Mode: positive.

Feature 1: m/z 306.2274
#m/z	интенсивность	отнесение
181.097	999
81.034	795	C5H5O+
70.065	594
114.092	569
217.086	564
201.055	334
261.076	315
120.081	311
116.071	290
288.123	290
153.091	281	C9H13O2+
289.071	275
190.087	269
215.071	266
86.097	264
110.060	253
99.044	251	C5H7O2+
114.055	242
243.066	229
84.081	220
72.081	209
95.049	190	C6H7O+
-> Tentative composition C15H32NO5+. A better scan would help confirm this. Eluted at 1.4 min.

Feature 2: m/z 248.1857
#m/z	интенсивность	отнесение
81.034	999	C5H5O+
121.076	714
167.107	685	C10H15O2+ (loss of C2H11NO2)
85.065	515	C5H9O+
167.070	290
213.076	241
231.113	205
185.118	204	C10H17O3+ (loss of C2H9NO)
224.927	161
71.049	131	C4H7O+
185.081	125
86.097	109
109.065	107	C7H9O+
139.076	102
149.096	96	C10H13O+ (loss of C2H13NO3)
113.071	95
230.117	94
121.101	93	C9H13+
232.097	86
137.060	83
101.060	79	C5H9O2+
231.086	79
-> C12H26NO4+; most likely C12H22O4 as [M+NH4]+. No structure assigned. Eluted at 1.5 min.

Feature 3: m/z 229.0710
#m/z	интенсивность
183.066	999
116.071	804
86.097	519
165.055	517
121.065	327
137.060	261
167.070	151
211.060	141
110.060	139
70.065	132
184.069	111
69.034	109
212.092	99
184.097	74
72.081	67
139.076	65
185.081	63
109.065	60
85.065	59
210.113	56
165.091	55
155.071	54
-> Neutral losses: H2O to 211.060, CH2O2 to 183.066, CH2O2 + H2O to 165.055. Small ions: 155.071 C8H11O3+, 139.076 C8H11O2+, 137.060 C8H9O2+, 121.065 C8H9O+, 110.060 C6H8NO+, 109.065 C7H9O+, 85.065 C5H9O+, 70.065 C4H8N+, 69.034 C4H5O+. No confident formula. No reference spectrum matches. Eluted at 1.5 min.

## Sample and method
Species: Homo sapiens
Mass spectrometer: Q Exactive
Study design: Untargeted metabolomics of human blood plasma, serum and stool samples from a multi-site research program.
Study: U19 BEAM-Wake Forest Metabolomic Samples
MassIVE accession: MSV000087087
